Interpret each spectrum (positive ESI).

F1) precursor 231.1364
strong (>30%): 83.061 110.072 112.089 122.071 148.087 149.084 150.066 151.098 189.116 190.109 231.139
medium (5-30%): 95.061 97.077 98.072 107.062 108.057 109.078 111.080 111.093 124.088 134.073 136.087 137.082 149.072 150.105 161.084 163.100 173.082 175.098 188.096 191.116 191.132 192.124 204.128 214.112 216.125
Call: Small ions: 151.098 C7H11N4+, 148.087 C8H10N3+, 136.087 C7H10N3+, 122.071 C6H8N3+, 97.077 C5H9N2+, 95.061 C5H7N2+, 83.061 C4H7N2+. Elutes at 7.7 min.

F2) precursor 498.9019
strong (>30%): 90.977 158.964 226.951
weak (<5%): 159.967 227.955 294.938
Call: Reads as salt cluster ion (C7H3O10F6Na6+). Estimated probability 0.96. Elutes at 7.7 min.

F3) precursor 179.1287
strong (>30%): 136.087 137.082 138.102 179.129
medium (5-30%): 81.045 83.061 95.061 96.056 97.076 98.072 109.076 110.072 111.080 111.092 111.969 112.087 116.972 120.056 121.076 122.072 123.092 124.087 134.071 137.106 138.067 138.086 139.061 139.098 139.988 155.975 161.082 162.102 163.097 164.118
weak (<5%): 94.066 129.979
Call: Ion formula C9H15N4+; adduct and structure open. A better scan would help confirm this. Estimated probability 0.96. Elutes at 7.6 min.
Peaks: 81.045 = C4H5N2+ loss of C5H10N2; 83.061 = C4H7N2+ loss of C5H8N2; 95.061 = C5H7N2+ loss of C4H8N2; 96.056 = C4H6N3+ loss of C5H9N; 97.076 = C5H9N2+ loss of C4H6N2; 98.072 = C4H8N3+ loss of C5H7N; 109.076 = C6H9N2+ loss of C3H6N2; 110.072 = C5H8N3+ loss of C4H7N; 111.092 = C6H11N2+ loss of C3H4N2; 112.087 = C5H10N3+ loss of C4H5N; 120.056 = C6H6N3+ loss of C3H9N; 121.076 = C7H9N2+ loss of C2H6N2; 122.072 = C6H8N3+ loss of C3H7N; 123.092 = C7H11N2+ loss of C2H4N2; 124.087 = C6H10N3+ loss of C3H5N; 134.071 = C7H8N3+ loss of C2H7N; 136.087 = C7H10N3+ loss of C2H5N; 137.082 = C6H9N4+ loss of C3H6; 138.102 = C7H12N3+ loss of C2H3N; 139.098 = C6H11N4+ loss of C3H4; 162.102 = C9H12N3+ loss of NH3; 179.129 = C9H15N4+ (precursor)

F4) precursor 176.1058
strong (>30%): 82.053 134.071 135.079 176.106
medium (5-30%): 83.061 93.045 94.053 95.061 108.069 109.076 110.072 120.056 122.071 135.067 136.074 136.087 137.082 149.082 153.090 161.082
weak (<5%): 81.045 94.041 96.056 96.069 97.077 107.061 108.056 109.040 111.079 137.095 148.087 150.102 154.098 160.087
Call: Small ions: 137.082 C6H9N4+, 136.087 C7H10N3+, 134.071 C7H8N3+, 122.071 C6H8N3+, 120.056 C6H6N3+, 110.072 C5H8N3+, 109.076 C6H9N2+. Elutes at 7.7 min.

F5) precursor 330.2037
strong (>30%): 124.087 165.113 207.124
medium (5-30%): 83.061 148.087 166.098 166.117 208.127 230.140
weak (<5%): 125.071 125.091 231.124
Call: Small ions: 166.098 C8H12N3O+, 124.087 C6H10N3+, 83.061 C4H7N2+. Elutes at 7.8 min.

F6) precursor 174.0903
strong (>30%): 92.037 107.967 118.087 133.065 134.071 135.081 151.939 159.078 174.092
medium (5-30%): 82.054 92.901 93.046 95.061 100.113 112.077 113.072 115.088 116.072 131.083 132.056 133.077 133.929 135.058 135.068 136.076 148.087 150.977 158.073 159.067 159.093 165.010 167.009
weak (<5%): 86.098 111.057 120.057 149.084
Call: Small ions: 159.067 C8H7N4+, 136.076 C8H10NO+, 135.081 C9H11O+, 134.071 C7H8N3+, 112.077 C6H10NO+. Possible markers: 136.076 (tyrosine immonium). Elutes at 7.8 min.

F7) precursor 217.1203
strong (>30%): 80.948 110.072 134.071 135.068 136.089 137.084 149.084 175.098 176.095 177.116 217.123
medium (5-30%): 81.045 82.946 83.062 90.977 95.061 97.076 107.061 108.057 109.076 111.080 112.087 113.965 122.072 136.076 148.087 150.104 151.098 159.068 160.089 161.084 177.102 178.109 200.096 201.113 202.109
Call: Small ions: 148.087 C8H10N3+, 134.071 C7H8N3+, 122.072 C6H8N3+, 110.072 C5H8N3+, 109.076 C6H9N2+, 97.076 C5H9N2+, 95.061 C5H7N2+, 81.045 C4H5N2+. Possible markers: 110.072 (histidine immonium). Elutes at 7.6 min.

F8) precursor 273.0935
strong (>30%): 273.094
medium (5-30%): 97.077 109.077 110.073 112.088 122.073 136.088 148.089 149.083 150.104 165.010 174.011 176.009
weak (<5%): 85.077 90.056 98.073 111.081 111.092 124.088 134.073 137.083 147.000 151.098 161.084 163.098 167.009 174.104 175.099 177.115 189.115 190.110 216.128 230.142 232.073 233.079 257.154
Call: Small ions: 111.081 C7H11O+. Elutes at 7.4 min.

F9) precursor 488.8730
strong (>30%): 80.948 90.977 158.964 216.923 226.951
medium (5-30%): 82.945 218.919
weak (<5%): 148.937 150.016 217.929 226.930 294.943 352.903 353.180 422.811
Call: Likely inorganic or metal-containing ion. Estimated probability 0.80. Elutes at 7.8 min.

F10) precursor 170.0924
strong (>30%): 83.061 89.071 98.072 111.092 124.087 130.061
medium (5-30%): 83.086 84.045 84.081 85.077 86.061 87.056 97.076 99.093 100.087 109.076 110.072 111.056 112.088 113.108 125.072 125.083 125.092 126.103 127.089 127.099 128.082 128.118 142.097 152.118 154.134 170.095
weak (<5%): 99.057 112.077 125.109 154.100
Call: C7H12N3O2+; most likely C7H11N3O2 as [M+H]+. No structure assigned. Estimated probability 0.82. Elutes at 7.5 min.
Peaks: 83.061 = C4H7N2+ loss of C3H5NO2; 83.086 = C6H11+ loss of CHN3O2; 84.045 = C4H6NO+ loss of C3H6N2O; 84.081 = C5H10N+ loss of C2H2N2O2; 85.077 = C4H9N2+ loss of C3H3NO2; 86.061 = C4H8NO+ loss of C3H4N2O; 89.071 = C3H9N2O+ loss of C4H3NO; 97.076 = C5H9N2+ loss of C2H3NO2; 98.072 = C4H8N3+ loss of C3H4O2; 100.087 = C4H10N3+ loss of C3H2O2; 109.076 = C6H9N2+ loss of CH3NO2; 110.072 = C5H8N3+ loss of C2H4O2; 111.056 = C5H7N2O+ loss of C2H5NO; 111.092 = C6H11N2+ loss of CHNO2; 124.087 = C6H10N3+ loss of CH2O2; 126.103 = C6H12N3+ loss of CO2; 128.082 = C5H10N3O+ loss of C2H2O; 130.061 = C4H8N3O2+ loss of C3H4; 142.097 = C6H12N3O+ loss of CO

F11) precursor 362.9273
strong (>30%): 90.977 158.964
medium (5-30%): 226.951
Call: Reads as salt cluster ion (C5H5O10Na6+). Estimated probability 0.94. Elutes at 7.7 min.

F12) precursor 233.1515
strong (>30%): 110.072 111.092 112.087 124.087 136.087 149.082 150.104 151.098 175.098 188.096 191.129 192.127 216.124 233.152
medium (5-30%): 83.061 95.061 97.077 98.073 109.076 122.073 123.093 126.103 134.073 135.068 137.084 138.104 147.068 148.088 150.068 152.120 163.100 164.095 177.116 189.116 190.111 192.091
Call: Tentative composition C11H17N6+. Another ion of the same compound would help confirm this. Estimated probability 0.56. Elutes at 7.5 min.
Peaks: 83.061 = C4H7N2+; 95.061 = C5H7N2+; 97.077 = C5H9N2+; 109.076 = C6H9N2+; 110.072 = C5H8N3+; 111.092 = C6H11N2+; 112.087 = C5H10N3+; 124.087 = C6H10N3+; 126.103 = C6H12N3+; 136.087 = C7H10N3+ loss of C4H7N3; 147.068 = C7H7N4+ loss of C4H10N2; 149.082 = C7H9N4+ loss of C4H8N2; 151.098 = C7H11N4+ loss of C4H6N2; 175.098 = C9H11N4+ loss of C2H6N2; 191.129 = C10H15N4+ loss of CH2N2; 216.124 = C11H14N5+ loss of NH3; 233.152 = C11H17N6+ (precursor)

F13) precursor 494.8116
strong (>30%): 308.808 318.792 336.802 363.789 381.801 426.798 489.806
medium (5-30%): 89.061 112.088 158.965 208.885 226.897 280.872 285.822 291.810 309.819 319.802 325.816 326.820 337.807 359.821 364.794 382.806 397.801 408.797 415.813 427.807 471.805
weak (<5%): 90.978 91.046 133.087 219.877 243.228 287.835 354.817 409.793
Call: Likely inorganic or metal-containing ion. Estimated probability 0.80. Elutes at 7.5 min.

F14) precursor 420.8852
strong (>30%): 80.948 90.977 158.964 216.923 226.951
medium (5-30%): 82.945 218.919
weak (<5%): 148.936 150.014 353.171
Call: Likely inorganic or metal-containing ion. Estimated probability 0.80. Elutes at 7.8 min.

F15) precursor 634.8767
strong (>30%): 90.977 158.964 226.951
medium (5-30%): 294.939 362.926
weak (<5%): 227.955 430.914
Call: Likely inorganic or metal-containing ion. Estimated probability 0.80. Elutes at 7.8 min.

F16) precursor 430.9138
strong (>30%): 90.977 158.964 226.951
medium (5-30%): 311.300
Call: Reads as salt cluster ion (C6H6O12Na7+). Estimated probability 0.84. Elutes at 7.7 min.

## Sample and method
Listed for the study as a whole: Homo sapiens, environmental samples
MS platform: Orbitrap (Q-Exactive)
Preparation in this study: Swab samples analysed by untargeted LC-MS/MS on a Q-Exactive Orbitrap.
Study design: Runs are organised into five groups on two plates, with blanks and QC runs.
Material: swab
Repository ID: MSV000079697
